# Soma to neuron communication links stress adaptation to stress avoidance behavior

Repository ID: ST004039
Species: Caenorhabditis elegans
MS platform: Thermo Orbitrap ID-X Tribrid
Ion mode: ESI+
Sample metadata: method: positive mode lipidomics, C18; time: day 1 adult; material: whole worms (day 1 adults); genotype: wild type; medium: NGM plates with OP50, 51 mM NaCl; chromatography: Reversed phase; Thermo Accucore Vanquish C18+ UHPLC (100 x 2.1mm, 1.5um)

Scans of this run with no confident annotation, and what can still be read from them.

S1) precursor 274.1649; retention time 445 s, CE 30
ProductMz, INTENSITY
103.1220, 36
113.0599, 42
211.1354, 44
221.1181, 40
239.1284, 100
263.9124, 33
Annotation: Tentative composition C13H24NO5+. A better scan would help confirm this.

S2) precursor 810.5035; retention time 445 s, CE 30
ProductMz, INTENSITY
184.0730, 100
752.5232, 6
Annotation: Tentative composition C45H74NNaO8P+. Class: Glycerophospholipids. This ion alone may not settle the call. The spectrum may be mixed.

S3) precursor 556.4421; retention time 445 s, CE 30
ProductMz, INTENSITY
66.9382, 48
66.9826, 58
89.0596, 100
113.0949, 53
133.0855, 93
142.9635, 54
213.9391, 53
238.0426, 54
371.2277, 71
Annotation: Tentatively Octaethylene glycol monododecyl ether, CCCCCCCCCCCCOCCOCCOCCOCCOCCOCCOCCOCCO or a related isomer (C28H58O9, [M+NH4]+).
Ranked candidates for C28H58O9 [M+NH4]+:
57% Octaethylene glycol monododecyl ether, CCCCCCCCCCCCOCCOCCOCCOCCOCCOCCOCCOCCO
43% not listed
Peak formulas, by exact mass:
m/z 89.0596 C4H9O2+
m/z 113.0949 C7H13O+
m/z 133.0855 C6H13O3+
m/z 371.2277 C16H35O9+

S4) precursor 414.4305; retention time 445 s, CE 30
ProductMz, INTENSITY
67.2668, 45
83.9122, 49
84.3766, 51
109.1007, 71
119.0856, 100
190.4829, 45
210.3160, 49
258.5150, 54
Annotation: The ion is C26H56NO2+. Much of the strong signal is not assigned to this ion.

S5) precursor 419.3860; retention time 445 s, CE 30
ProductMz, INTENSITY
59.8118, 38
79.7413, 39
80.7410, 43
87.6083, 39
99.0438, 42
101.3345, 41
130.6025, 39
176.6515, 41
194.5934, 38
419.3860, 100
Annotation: The ion is C26H52NaO2+. This ion alone may not settle the call. Much of the strong signal is not assigned to this ion.

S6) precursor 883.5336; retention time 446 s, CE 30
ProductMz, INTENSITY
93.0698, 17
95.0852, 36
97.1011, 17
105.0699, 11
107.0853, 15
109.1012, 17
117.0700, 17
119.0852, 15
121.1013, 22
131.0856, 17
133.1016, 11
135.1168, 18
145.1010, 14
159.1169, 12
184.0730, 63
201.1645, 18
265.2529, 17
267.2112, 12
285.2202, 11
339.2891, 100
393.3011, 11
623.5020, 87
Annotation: Fragments with one fitting formula: 159.1169 C12H15+, 145.1010 C11H13+, 135.1168 C10H15+, 131.0856 C10H11+, 121.1013 C9H13+, 119.0852 C9H11+, 117.0700 C9H9+, 109.1012 C8H13+, 107.0853 C8H11+, 105.0699 C8H9+, 97.1011 C7H13+, 95.0852 C7H11+, 93.0698 C7H9+. No formula scored well. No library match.

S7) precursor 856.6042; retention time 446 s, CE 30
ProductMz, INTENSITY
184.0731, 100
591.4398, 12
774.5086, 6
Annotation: A weak lead: PS 41:3, C47H86NO10P, [M+H]+. A better scan would help confirm this.
Peak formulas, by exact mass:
m/z 184.0731 C5H15NO4P+
m/z 591.4398 C35H62NO4P+•

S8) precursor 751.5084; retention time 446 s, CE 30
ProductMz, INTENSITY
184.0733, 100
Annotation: Tentative composition C40H74NNaO8P+. What was isolated is the M+1 isotope of that ion.

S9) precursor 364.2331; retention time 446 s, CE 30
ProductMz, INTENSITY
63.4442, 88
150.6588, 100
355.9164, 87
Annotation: Tentative composition C17H34NO7+. This ion alone may not settle the call. Much of the strong signal is not assigned to this ion.

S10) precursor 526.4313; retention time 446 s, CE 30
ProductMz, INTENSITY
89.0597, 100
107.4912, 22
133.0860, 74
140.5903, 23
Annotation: Ion C27H60NO8+, likely [M+NH4]+ of C27H56O8; structure open. A better scan would help confirm this.
Ranked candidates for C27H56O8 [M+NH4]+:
21% CCCCCCCCCCCCCOCCOCCOCCOCCOCCOCCOCCO
5% CCCCCCCCCCCC(C)OCCOCCOCCOCCOCCOCCOCCO (in silico)
74% not listed

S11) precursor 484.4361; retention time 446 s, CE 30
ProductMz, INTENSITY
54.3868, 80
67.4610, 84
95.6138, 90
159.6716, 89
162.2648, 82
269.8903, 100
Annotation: Tentative composition C29H58NO4+. A better scan would help confirm this. Much of the strong signal is not assigned to this ion.

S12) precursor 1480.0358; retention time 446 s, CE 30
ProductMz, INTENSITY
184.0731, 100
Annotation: Tentative composition C82H149N2O16P2+.
Peak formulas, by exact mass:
m/z 184.0731 C5H15NO4P+

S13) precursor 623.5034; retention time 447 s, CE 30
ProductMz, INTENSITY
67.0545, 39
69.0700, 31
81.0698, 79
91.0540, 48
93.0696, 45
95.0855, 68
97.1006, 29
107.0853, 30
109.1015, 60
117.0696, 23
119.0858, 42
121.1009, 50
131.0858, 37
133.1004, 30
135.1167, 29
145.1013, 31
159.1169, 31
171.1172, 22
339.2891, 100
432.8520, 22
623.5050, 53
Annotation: Tentative composition C41H67O4+.
Peak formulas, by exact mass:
m/z 67.0545 C5H7+
m/z 69.0700 C5H9+
m/z 81.0698 C6H9+
m/z 91.0540 C7H7+
m/z 93.0696 C7H9+
m/z 95.0855 C7H11+
m/z 97.1006 C7H13+
m/z 107.0853 C8H11+
m/z 109.1015 C8H13+
m/z 117.0696 C9H9+
m/z 119.0858 C9H11+
m/z 121.1009 C9H13+
m/z 131.0858 C10H11+
m/z 133.1004 C10H13+
m/z 135.1167 C10H15+
m/z 145.1013 C11H13+
m/z 159.1169 C12H15+
m/z 171.1172 C13H15+
m/z 339.2891 C21H39O3+
m/z 623.5050 precursor

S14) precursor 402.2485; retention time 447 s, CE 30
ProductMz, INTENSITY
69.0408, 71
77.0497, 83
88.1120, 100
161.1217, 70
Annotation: Tentative composition C20H36NO7+. This ion alone may not settle the call. The spectrum may be mixed.

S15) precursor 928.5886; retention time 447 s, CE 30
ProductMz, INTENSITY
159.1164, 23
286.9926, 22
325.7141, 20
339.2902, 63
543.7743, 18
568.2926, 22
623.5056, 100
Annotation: Tentative composition C49H87NO13P+. A better scan would help confirm this.

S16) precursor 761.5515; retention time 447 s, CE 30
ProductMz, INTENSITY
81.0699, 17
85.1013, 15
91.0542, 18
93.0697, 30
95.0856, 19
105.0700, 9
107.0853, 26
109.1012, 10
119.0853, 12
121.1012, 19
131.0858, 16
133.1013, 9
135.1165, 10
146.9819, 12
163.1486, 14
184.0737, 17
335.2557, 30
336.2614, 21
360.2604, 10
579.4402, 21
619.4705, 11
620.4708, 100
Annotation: Fragments with one fitting formula: 135.1165 C10H15+, 133.1013 C10H13+, 121.1012 C9H13+, 119.0853 C9H11+, 109.1012 C8H13+, 107.0853 C8H11+, 105.0700 C8H9+, 95.0856 C7H11+, 93.0697 C7H9+, 91.0542 C7H7+, 85.1013 C6H13+, 81.0699 C6H9+. No formula scored well. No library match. The spectrum may be mixed.

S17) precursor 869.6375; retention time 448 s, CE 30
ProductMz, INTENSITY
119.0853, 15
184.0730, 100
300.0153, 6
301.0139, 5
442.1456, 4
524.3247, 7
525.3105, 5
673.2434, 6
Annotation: A weak lead: PC 40:5;O, C48H86NO9P, [M+NH4]+.
Peak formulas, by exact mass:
m/z 119.0853 C9H11+
m/z 184.0730 C5H15NO4P+

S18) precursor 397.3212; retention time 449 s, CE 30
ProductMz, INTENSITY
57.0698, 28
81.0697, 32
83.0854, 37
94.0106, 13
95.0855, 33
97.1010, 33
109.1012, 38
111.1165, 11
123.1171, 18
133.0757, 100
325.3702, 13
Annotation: Ion C26H41N2O+, likely [M+H]+ of C26H40N2O; structure open. The spectrum may be mixed.
Peak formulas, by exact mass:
m/z 57.0698 C4H9+
m/z 81.0697 C6H9+
m/z 83.0854 C6H11+
m/z 95.0855 C7H11+
m/z 97.1010 C7H13+
m/z 109.1012 C8H13+
m/z 111.1165 C8H15+
m/z 123.1171 C9H15+
m/z 133.0757 C8H9N2+

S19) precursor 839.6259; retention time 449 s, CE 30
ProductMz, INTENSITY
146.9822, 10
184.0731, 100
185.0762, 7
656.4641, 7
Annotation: Ion C47H88N2O8P+, likely [M+NH4]+ of C47H84NO8P; structure open. Class: Glycerophospholipids.
Peak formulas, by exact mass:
m/z 184.0731 C5H15NO4P+
m/z 656.4641 C36H67NO7P+

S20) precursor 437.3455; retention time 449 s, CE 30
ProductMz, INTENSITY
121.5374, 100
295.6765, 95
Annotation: Tentative composition C26H46NO4+. What was isolated is the M+1 isotope of that ion.

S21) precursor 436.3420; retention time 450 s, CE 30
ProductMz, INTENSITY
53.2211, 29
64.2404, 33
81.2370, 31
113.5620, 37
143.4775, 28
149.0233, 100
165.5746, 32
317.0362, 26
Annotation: The ion is C26H46NO4+. A better scan would help confirm this. Much of the strong signal is not assigned to this ion.

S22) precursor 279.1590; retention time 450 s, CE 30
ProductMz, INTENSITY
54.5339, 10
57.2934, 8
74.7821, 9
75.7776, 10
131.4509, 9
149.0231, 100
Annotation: Ion C16H23O4+, likely [M+H]+ of C16H22O4; structure open. Class: Benzene and substituted derivatives. A better scan would help confirm this.
Ranked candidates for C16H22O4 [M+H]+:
30% Dibutyl phthalate, CCCCOC(=O)c1ccccc1C(=O)OCCCC
14% Diisobutyl phthalate, CC(C)COC(=O)c1ccccc1C(=O)OCC(C)C
3% Octyl hydrogen phthalate, CCCCCCCCOC(=O)c1ccccc1C(=O)O
53% not listed
Peak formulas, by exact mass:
m/z 149.0231 C8H5O3+
